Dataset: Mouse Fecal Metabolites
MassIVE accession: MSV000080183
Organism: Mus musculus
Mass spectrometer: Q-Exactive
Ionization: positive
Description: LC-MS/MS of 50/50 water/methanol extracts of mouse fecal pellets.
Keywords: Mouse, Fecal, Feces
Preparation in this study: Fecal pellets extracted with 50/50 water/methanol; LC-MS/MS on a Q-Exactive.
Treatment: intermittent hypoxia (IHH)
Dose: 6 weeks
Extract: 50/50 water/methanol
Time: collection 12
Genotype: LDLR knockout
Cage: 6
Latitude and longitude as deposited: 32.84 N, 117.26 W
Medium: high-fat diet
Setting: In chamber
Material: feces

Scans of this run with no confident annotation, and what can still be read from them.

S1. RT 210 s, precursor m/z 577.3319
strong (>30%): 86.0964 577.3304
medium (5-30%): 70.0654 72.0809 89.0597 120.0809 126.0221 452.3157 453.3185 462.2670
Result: Tentative composition C31H49N2O6S+. (p = 0.76)

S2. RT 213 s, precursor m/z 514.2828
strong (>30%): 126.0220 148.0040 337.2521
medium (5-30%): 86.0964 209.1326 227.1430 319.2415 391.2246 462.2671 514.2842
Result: Assigned ions: 337.2521 C24H33O+, 319.2415 C24H31+, 227.1430 C16H19O+, 126.0220 C2H8NO3S+. Tentative composition C26H44NO7S+. (p = 0.83)

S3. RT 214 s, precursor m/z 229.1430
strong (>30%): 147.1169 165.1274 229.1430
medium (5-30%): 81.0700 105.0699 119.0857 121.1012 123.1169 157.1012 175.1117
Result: Fragments: 165.1274 C11H17O+, 147.1169 C11H15+, 81.0700 C6H9+. Probably FA 12:2;O2, C12H20O4, as [M+H]+. (p = 0.77)

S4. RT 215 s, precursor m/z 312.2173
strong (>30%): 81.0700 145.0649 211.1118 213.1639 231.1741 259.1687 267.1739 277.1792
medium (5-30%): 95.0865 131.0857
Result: Composition C17H30NO4+; not identified further. (p = 0.92)

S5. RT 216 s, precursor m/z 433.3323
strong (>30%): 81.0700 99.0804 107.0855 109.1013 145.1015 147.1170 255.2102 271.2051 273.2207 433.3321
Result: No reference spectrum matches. No confident formula. Low-mass fragments fit 147.1170 C11H15+, 107.0855 C8H11+, 81.0700 C6H9+.

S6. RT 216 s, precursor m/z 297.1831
strong (>30%): 209.1325 251.1790
medium (5-30%): 131.0856 145.1014 173.1326 195.1170 197.1327 210.1359 252.1822 253.1947
Result: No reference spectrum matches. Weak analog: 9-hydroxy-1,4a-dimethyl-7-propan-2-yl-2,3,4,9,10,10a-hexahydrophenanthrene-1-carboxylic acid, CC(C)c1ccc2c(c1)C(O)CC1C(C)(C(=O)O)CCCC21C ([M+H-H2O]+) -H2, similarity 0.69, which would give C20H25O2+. Ranked ion formulas (unconfirmed): C20H25O2+ (89% of fragment height). Losses from the precursor: CO2 to 253.1947, CH2O2 to 251.1790. Low-mass fragments fit 173.1326 C13H17+, 145.1014 C11H13+, 131.0856 C10H11+.

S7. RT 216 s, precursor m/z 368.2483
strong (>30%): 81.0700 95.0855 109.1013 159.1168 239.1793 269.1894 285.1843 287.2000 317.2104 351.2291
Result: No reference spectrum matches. No confident formula. Low-mass fragments fit 159.1168 C12H15+, 95.0855 C7H11+, 81.0700 C6H9+.

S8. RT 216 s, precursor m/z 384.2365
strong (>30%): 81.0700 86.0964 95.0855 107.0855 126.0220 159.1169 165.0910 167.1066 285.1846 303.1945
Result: Fragment formulas: 303.1945 C19H27O3+, 285.1846 C19H25O2+. Tentative composition C20H34NO6+. (p = 0.78)

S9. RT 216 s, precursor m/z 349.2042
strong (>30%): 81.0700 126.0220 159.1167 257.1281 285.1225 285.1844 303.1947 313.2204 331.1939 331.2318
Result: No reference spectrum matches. No confident formula. Losses from the precursor: H2O to 331.1939. Low-mass fragments fit 159.1167 C12H15+, 81.0700 C6H9+.

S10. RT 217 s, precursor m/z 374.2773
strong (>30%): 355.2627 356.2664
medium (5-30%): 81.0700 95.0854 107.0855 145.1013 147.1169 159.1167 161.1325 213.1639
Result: Composition C24H37O3+; not identified further. The selected precursor is its M+1 isotope peak. (p = 0.98)

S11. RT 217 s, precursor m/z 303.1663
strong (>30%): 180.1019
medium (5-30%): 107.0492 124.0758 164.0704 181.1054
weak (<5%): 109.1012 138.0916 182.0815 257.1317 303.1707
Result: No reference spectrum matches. Ranked ion formulas (unconfirmed): C12H23N4O5+ (86% of fragment height).

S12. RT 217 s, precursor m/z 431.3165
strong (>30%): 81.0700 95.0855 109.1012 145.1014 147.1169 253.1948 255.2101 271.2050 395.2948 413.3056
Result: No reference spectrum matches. No confident formula. Losses from the precursor: H2O to 413.3056, 2 H2O to 395.2948. Low-mass fragments fit 145.1014 C11H13+, 95.0855 C7H11+, 81.0700 C6H9+.

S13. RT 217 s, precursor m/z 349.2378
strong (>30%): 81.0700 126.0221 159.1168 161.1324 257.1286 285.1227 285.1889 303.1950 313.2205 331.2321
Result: Assigned ions: 303.1950 C19H27O3+, 161.1324 C12H17+, 159.1168 C12H15+, 81.0700 C6H9+. Ion C21H33O4+, likely [M+H]+ of C21H32O4; structure open. (p = 0.72).
Ranked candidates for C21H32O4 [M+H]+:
- Alfadolone, CC12CC(=O)C3C(CCC4CC(O)CCC43C)C1CCC2C(=O)CO, p=0.39
- CC(=O)C1(O)CCC2C3CCC4CC(O)CCC4(C)C3C(=O)CC21C, p=0.10
- something else, p=0.51

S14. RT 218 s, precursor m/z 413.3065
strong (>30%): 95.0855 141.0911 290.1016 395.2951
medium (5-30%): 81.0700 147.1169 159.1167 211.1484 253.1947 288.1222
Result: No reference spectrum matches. No confident formula. Losses from the precursor: H2O to 395.2951. Low-mass fragments fit 159.1167 C12H15+, 95.0855 C7H11+, 81.0700 C6H9+.

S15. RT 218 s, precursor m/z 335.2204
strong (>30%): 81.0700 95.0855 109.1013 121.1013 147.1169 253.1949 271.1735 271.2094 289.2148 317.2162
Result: Main product ions: 289.2148 C19H29O2+, 253.1949 C19H25+. Ion C20H31O4+, likely [M+H]+ of C20H30O4; structure open. (p = 0.89).
Ranked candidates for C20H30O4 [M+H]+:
- C=CC1(C)CC(O)C2(CCC3C(C)(C(=O)O)CCCC3(C)C2=O)C1, p=0.09
- CC1(C(=O)O)CCCC2(C)C3CCC4CC3(CCC12)CC4C(=O)O, p=0.03
- something else, p=0.88
